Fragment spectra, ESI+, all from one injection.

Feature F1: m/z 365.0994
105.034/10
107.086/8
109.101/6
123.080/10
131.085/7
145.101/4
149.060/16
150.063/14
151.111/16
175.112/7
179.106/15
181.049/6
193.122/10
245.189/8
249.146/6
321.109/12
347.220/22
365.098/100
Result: Fragments with one fitting formula: 145.101 C11H13+, 131.085 C10H11+, 123.080 C8H11O+, 109.101 C8H13+, 107.086 C8H11+. Elutes at 272 s.

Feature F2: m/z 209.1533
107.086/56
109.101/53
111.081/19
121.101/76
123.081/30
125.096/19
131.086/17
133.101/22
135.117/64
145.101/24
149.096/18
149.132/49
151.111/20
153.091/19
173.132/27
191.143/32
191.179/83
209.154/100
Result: Fragments with one fitting formula: 151.111 C10H15O+, 149.132 C11H17+, 149.096 C10H13O+, 135.117 C10H15+, 133.101 C10H13+, 125.096 C8H13O+, 123.081 C8H11O+, 111.081 C7H11O+, 109.101 C8H13+, 107.086 C8H11+. Elutes at 273 s.

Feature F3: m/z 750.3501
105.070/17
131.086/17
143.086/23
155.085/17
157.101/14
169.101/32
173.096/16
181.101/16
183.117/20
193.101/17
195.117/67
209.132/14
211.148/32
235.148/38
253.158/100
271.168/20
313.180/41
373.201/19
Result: Fragments with one fitting formula: 169.101 C13H13+, 157.101 C12H13+, 155.085 C12H11+, 143.086 C11H11+, 131.086 C10H11+, 105.070 C8H9+. Elutes at 274 s.

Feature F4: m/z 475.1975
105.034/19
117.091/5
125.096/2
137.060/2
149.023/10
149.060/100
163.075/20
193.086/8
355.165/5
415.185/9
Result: No confident match or formula. Elutes at 274 s.

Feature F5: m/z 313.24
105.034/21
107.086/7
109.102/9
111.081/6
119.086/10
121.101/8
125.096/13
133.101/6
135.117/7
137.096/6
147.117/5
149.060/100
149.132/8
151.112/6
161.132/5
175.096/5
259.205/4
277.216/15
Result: Fragments with one fitting formula: 149.132 C11H17+, 135.117 C10H15+, 111.081 C7H11O+, 109.102 C8H13+, 107.086 C8H11+. Elutes at 275 s.

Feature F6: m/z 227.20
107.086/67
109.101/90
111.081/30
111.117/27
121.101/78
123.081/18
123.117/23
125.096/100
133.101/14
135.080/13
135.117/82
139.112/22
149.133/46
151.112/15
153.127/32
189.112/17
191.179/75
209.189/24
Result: Fragments with one fitting formula: 153.127 C10H17O+, 139.112 C9H15O+, 125.096 C8H13O+, 123.117 C9H15+, 111.117 C8H15+, 111.081 C7H11O+, 109.101 C8H13+. Elutes at 275 s.

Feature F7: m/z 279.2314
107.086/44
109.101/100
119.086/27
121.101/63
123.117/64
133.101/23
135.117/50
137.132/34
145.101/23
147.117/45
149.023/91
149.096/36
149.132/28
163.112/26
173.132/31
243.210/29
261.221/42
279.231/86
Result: Fragments with one fitting formula: 163.112 C11H15O+, 149.132 C11H17+, 149.096 C10H13O+, 147.117 C11H15+, 137.132 C10H17+, 135.117 C10H15+, 133.101 C10H13+, 123.117 C9H15+, 119.086 C9H11+, 109.101 C8H13+, 107.086 C8H11+. Elutes at 276 s.

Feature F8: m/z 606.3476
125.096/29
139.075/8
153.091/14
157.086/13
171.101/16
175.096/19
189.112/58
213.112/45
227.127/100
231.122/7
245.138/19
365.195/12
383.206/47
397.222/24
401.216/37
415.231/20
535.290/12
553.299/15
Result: Fragments with one fitting formula: 171.101 C9H15O3+, 157.086 C8H13O3+, 125.096 C8H13O+. Elutes at 276 s.

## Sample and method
Organisms in the study include: Homo sapiens, Felis catus
MS platform: qExactive
Preparation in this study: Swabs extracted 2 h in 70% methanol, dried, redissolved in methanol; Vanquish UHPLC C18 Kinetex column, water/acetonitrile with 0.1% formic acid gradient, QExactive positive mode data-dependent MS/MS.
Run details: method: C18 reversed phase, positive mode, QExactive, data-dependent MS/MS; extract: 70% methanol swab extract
Study: Fermentation Festival Samples GNPS
Keywords: Fermentation
